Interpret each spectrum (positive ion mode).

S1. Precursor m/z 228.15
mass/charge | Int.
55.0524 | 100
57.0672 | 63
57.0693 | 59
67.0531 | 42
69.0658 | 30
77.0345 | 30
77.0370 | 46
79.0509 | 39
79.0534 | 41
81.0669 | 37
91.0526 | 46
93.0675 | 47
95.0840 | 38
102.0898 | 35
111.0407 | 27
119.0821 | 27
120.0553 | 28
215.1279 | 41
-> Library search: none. No confident formula. Small ions: 120.0553 C6H6N3+. Observed at 21.2 min.

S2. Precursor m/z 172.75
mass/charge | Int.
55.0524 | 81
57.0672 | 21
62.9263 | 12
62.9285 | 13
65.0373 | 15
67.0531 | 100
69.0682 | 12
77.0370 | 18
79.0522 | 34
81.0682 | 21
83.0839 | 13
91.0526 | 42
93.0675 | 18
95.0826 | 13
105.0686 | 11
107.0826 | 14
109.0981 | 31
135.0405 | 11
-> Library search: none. No confident formula. Observed at 21.2 min.

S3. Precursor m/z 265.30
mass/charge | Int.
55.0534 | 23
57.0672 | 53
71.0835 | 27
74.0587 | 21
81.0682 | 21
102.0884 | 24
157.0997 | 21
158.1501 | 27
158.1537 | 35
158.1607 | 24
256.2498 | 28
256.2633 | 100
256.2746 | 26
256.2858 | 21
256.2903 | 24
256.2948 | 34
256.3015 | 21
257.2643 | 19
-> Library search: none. No confident formula. Observed at 21.2 min.

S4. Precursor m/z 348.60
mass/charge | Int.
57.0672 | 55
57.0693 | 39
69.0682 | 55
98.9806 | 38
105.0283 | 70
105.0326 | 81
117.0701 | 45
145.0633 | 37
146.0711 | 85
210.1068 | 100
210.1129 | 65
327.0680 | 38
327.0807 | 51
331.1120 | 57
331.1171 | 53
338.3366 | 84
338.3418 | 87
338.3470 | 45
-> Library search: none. No confident formula. Small ions: 146.0711 C8H8N3+, 117.0701 C9H9+. Observed at 21.2 min.

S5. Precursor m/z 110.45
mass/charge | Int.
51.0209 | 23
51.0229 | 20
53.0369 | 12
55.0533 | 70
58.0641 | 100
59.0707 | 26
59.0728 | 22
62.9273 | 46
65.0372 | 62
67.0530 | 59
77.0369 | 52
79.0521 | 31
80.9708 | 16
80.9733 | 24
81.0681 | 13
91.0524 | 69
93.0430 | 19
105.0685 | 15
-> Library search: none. No confident formula. Observed at 21.2 min.

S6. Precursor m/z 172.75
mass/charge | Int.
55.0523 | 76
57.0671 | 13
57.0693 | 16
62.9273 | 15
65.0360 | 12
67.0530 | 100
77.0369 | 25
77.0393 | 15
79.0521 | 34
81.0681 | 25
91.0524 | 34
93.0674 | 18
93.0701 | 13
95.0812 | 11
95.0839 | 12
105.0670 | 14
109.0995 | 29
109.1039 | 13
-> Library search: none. No confident formula. Observed at 21.2 min.

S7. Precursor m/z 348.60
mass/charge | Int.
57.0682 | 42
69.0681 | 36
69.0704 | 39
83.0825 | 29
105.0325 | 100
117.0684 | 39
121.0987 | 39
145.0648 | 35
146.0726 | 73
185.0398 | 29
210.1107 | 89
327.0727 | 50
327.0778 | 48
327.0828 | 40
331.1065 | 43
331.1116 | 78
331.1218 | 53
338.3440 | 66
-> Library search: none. No confident formula. Observed at 21.2 min.

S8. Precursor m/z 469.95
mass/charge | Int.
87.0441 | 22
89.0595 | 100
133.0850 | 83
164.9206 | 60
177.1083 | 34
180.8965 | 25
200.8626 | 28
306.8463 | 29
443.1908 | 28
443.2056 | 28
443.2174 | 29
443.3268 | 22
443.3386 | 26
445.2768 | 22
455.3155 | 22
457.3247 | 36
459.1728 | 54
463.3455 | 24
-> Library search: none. No confident formula. Small ions: 89.0595 C4H9O2+, 87.0441 C4H7O2+. Commonly read as 89.0595 (polyethylene glycol unit), though other structures fit. Observed at 21.2 min.

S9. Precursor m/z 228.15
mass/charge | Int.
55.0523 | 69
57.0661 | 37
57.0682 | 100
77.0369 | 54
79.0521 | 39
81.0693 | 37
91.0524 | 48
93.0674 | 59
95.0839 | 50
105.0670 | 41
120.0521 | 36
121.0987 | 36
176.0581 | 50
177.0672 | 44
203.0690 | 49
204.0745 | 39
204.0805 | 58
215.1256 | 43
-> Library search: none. No confident formula. Observed at 21.2 min.

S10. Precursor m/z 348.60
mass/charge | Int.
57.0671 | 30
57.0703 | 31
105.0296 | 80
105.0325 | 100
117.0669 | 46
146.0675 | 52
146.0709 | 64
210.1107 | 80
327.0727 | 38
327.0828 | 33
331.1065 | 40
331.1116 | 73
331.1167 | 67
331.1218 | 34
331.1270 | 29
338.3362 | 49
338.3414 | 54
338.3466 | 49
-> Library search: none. No confident formula. Small ions: 57.0703 C4H9+. Observed at 21.2 min.

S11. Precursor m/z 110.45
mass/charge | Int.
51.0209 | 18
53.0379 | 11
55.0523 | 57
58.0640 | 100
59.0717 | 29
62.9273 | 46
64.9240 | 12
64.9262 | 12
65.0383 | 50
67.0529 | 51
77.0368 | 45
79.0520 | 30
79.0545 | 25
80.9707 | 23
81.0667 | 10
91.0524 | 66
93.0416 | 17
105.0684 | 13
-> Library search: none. No confident formula. Observed at 21.2 min.

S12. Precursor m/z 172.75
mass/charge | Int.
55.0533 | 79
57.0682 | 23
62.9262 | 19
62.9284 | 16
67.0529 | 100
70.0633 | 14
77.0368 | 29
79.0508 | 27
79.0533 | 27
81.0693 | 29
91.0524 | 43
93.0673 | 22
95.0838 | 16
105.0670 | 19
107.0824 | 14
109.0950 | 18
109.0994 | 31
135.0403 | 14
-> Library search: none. No confident formula. Observed at 21.2 min.

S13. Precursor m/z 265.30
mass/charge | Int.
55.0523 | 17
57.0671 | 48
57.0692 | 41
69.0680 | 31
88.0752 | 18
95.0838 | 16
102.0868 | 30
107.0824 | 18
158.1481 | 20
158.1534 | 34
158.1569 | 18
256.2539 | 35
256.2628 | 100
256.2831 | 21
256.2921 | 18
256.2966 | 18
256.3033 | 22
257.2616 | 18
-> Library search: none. No confident formula. Observed at 21.2 min.

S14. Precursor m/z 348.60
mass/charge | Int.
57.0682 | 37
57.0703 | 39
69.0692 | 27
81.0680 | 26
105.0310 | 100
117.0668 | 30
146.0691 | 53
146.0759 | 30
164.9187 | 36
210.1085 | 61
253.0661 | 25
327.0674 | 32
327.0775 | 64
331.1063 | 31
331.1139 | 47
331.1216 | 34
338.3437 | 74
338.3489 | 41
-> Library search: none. No confident formula. Small ions: 57.0703 C4H9+. Observed at 21.2 min.

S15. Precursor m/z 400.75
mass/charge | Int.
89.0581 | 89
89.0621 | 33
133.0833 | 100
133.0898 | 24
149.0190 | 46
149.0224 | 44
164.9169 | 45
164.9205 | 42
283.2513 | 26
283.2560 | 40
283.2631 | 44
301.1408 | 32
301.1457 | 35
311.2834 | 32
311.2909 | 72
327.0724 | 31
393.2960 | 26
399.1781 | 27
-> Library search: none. No confident formula. Observed at 21.2 min.

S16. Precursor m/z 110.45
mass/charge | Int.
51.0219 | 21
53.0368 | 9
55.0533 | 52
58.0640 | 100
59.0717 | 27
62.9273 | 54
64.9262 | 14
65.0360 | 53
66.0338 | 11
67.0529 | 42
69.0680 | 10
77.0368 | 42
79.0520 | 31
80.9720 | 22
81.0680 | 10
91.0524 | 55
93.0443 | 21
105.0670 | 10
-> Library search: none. No confident formula. Observed at 21.2 min.

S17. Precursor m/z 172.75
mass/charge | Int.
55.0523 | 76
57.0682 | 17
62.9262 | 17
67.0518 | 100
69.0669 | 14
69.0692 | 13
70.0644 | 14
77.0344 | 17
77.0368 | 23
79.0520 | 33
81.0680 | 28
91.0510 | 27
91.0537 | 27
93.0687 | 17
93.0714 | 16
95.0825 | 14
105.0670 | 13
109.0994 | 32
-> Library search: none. No confident formula. Observed at 21.2 min.

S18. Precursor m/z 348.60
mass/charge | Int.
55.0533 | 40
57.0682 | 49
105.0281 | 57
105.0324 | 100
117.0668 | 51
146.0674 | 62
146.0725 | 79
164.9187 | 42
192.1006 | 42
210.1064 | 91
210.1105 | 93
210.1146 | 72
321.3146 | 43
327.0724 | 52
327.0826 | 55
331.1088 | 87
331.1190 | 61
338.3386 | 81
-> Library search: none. No confident formula. Observed at 21.2 min.

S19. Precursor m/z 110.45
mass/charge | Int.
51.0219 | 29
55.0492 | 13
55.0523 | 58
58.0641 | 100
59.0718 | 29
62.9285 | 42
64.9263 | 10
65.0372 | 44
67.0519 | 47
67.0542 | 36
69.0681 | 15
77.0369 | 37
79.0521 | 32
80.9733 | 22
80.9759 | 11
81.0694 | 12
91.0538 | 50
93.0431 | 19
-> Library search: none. No confident formula. Observed at 21.2 min.

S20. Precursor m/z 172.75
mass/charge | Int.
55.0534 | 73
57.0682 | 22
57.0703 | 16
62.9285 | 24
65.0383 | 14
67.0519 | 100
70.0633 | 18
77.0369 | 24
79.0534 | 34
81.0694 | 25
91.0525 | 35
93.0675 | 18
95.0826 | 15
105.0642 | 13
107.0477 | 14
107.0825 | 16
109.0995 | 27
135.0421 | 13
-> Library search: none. No confident formula. Observed at 21.2 min.

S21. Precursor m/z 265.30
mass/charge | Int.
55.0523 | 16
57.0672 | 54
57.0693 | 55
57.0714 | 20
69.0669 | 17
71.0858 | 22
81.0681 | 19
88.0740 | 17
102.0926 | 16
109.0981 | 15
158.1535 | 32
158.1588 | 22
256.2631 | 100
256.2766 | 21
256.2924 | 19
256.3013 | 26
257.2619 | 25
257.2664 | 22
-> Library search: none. No confident formula. Observed at 21.2 min.

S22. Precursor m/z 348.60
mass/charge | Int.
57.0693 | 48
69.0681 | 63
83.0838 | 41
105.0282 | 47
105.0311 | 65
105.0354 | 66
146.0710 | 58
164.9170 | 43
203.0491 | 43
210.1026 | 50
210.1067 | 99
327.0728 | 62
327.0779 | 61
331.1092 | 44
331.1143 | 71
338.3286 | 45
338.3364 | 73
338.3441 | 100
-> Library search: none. No confident formula. Small ions: 146.0710 C8H8N3+. Observed at 21.2 min.

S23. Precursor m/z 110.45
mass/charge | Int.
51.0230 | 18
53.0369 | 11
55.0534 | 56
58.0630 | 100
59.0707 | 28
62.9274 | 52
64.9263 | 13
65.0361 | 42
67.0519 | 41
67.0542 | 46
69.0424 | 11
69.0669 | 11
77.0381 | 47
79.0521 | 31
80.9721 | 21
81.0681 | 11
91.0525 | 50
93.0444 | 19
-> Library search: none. No confident formula. Observed at 21.2 min.

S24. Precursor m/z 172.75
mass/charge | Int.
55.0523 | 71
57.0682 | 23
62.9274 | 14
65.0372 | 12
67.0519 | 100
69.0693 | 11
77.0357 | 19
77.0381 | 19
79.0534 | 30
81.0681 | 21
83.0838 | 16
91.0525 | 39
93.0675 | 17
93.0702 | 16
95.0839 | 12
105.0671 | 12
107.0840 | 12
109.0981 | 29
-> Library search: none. No confident formula. Observed at 21.2 min.

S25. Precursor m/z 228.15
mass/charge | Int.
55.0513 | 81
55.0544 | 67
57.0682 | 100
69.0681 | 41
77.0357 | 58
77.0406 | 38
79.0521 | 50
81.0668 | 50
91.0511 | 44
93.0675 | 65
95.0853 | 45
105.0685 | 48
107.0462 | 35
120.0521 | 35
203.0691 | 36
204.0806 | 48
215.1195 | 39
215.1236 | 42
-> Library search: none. No confident formula. Small ions: 95.0853 C7H11+, 55.0544 C4H7+. Observed at 21.3 min.

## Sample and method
Study organism: Water
Preparation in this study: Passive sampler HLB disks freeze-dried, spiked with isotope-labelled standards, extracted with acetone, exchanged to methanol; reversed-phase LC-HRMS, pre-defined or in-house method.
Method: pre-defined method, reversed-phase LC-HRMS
Material: river water passive sampler extract
